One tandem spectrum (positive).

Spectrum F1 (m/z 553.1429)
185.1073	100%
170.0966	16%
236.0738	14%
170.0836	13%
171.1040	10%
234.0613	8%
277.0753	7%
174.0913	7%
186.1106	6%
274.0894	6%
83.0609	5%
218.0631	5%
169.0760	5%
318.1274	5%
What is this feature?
Likely formula C13H15NO3S ([2M+Na]+, ion C26H30N2NaO6S2+). Another ion of the same compound would help confirm this. (p = 0.71). Observed at 24.6 min.
Peaks: 83.0609 C4H7N2+; 170.0836 C8H12NO3+

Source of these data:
Source given for the study: environmental samples
Method: carbonyl derivatization
Study: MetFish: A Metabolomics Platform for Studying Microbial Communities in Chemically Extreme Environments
